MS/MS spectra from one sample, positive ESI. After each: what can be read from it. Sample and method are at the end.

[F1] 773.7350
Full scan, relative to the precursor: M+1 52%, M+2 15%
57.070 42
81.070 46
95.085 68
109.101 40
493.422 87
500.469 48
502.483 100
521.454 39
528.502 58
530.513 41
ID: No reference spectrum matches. Formula: undetermined. Fragments with one fitting formula: 109.101 C8H13+, 95.085 C7H11+, 81.070 C6H9+, 57.070 C4H9+. Observed at 1440 s. Energy setting: 30.

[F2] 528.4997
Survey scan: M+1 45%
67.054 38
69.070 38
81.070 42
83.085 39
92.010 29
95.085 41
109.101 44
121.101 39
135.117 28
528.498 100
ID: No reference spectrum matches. Candidate ion formulas, none certain: C32H66NO4+ 0.41. Fragments with one fitting formula: 135.117 C10H15+, 121.101 C9H13+, 109.101 C8H13+, 95.085 C7H11+, 83.085 C6H11+, 81.070 C6H9+, 69.070 C5H9+, 67.054 C5H7+. Observed at 1441 s. Energy setting: 30.

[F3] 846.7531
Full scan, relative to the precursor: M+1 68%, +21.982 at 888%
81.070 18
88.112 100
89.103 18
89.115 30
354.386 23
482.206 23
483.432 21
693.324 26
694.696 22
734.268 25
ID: Tentative composition C53H100NO6+. Observed at 1442 s. Energy setting: 30.

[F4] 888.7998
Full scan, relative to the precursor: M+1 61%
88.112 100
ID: Tentative composition C56H106NO6+. Observed at 1442 s. Energy setting: 30.

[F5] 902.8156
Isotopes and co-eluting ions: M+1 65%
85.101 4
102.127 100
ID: Composition C57H108NO6+; not identified further. Likely class: Glycerolipids. Observed at 1443 s. Energy setting: 30.

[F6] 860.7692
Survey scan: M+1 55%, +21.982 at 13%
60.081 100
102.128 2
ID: Tentative composition C54H102NO6+. Observed at 1443 s. Energy setting: 30.

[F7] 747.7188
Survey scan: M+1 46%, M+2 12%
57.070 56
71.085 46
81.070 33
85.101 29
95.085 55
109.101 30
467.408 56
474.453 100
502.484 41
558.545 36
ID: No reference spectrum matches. Formula: undetermined. Fragments with one fitting formula: 109.101 C8H13+, 95.085 C7H11+, 85.101 C6H13+, 81.070 C6H9+, 71.085 C5H11+, 57.070 C4H9+. Observed at 1444 s. Energy setting: 30.

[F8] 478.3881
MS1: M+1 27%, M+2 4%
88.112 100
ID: Tentative composition C29H52NO4+. Likely class: Steroids and steroid derivatives. This scan alone may not settle the call. Observed at 1444 s. Energy setting: 30.

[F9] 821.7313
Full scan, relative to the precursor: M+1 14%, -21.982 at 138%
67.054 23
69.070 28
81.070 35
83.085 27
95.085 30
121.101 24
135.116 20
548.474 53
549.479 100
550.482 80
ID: Composition C50H97N2O6+; not identified further. This ion alone may not settle the call. Observed at 1445 s. Energy setting: 30.

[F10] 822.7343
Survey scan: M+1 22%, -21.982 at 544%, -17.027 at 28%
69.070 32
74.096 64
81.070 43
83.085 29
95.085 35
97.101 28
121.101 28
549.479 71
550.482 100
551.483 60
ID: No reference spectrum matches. Formula: undetermined. Fragments with one fitting formula: 121.101 C9H13+, 97.101 C7H13+, 95.085 C7H11+, 83.085 C6H11+, 81.070 C6H9+, 74.096 C4H12N+, 69.070 C5H9+. Observed at 1445 s. Energy setting: 30.

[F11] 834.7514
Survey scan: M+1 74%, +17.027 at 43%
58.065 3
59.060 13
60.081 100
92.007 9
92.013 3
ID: Tentative composition C52H100NO6+. This scan alone may not settle the call. Observed at 1446 s. Energy setting: 30.

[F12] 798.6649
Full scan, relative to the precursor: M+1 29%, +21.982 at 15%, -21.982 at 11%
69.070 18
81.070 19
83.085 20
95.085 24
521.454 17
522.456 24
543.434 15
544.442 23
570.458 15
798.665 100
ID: Tentative composition C49H90NaO6+. Observed at 1448 s. Energy setting: 30.

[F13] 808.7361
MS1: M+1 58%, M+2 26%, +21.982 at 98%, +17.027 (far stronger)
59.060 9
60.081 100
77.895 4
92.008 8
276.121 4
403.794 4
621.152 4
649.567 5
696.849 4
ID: Tentative composition C50H98NO6+. This scan alone may not settle the call. Observed at 1448 s. Energy setting: 30.

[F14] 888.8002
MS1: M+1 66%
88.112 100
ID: Tentative composition C56H106NO6+. This scan alone may not settle the call. Observed at 1449 s. Energy setting: 30.

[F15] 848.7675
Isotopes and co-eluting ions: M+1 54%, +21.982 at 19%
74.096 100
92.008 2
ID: Composition C53H102NO6+; not identified further. Likely class: Glycerolipids. This scan alone may not settle the call. Observed at 1449 s. Energy setting: 30.

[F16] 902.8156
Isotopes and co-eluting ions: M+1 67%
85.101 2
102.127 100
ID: Composition C57H108NO6+; not identified further. Likely class: Glycerolipids. Observed at 1449 s. Energy setting: 30.

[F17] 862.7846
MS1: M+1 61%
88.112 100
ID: Tentative composition C54H104NO6+. Observed at 1450 s. Energy setting: 30.

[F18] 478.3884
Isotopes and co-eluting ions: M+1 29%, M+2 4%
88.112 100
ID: Tentative composition C29H52NO4+. Likely class: Steroids and steroid derivatives. Observed at 1451 s. Energy setting: 30.

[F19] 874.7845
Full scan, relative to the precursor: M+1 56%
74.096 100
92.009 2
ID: Tentative composition C55H104NO6+. This scan alone may not settle the call. Observed at 1451 s. Energy setting: 30.

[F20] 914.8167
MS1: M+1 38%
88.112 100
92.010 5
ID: Tentative composition C58H108NO6+. Observed at 1451 s. Energy setting: 30.

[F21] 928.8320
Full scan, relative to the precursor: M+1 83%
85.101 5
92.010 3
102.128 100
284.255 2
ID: Tentative composition C59H110NO6+. Observed at 1452 s. Energy setting: 30.

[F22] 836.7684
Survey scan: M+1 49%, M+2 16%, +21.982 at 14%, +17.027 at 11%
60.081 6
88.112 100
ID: Tentative composition C52H102NO6+. Likely class: Glycerolipids. Observed at 1452 s. Energy setting: 30.

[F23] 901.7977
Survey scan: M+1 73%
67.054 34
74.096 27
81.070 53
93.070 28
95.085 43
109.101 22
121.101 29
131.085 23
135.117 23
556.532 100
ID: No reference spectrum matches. Formula: undetermined. Fragments with one fitting formula: 135.117 C10H15+, 131.085 C10H11+, 121.101 C9H13+, 95.085 C7H11+, 93.070 C7H9+, 81.070 C6H9+, 74.096 C4H12N+, 67.054 C5H7+. Observed at 1453 s. Energy setting: 30.

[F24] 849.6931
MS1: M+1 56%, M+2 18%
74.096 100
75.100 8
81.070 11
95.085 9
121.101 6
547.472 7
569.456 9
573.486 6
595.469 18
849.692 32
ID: Composition C53H94NaO6+; not identified further. Some main peaks are unassigned, so the spectrum may be mixed. Observed at 1454 s. Energy setting: 30.

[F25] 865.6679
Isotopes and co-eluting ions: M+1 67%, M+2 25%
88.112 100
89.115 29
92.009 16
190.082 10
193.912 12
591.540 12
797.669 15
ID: Composition C53H94KO6+; not identified further. This ion alone may not settle the call. Some main peaks are unassigned, so the spectrum may be mixed. Observed at 1455 s. Energy setting: 30.

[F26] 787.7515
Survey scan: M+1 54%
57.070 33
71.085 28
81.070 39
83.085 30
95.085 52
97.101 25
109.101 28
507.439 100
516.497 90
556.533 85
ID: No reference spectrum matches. Formula: undetermined. Fragments with one fitting formula: 109.101 C8H13+, 97.101 C7H13+, 95.085 C7H11+, 83.085 C6H11+, 81.070 C6H9+, 71.085 C5H11+, 57.070 C4H9+. Observed at 1456 s. Energy setting: 30.

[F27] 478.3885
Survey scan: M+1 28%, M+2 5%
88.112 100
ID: Tentative composition C29H52NO4+. Likely class: Steroids and steroid derivatives. This scan alone may not settle the call. Observed at 1458 s. Energy setting: 30.

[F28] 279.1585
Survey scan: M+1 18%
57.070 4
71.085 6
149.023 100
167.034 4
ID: [M+H]+ of C16H22O4; best candidate, uncertain: MEHP, CCCCC(CC)COC(=O)c1ccccc1C(=O)O. Observed at 1459 s. Energy setting: 30.
Chance of each structure for C16H22O4 [M+H]+: MEHP, CCCCC(CC)COC(=O)c1ccccc1C(=O)O, p=0.66; Octyl hydrogen phthalate, CCCCCCCCOC(=O)c1ccccc1C(=O)O, p=0.04; not listed, p=0.30

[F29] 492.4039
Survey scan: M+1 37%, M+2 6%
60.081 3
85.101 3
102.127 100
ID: Tentative composition C30H54NO4+. Observed at 1459 s. Energy setting: 30.

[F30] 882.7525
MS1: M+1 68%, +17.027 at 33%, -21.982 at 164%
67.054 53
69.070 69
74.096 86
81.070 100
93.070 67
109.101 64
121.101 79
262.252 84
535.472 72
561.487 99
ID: Tentative composition C56H100NO6+. Likely class: Glycerolipids. Observed at 1459 s. Energy setting: 30.

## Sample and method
Source: Mus musculus
Mass spectrometer: Thermo Q Exactive Orbitrap
Material: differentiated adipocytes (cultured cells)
Dose: 100 uM
Strain: 3T3-L1
Genotype: Bckdha knockout
Time: 96 h
Cobalamin: 500 nM
Treatment: iso-FA 16:0[D7] tracer
Study: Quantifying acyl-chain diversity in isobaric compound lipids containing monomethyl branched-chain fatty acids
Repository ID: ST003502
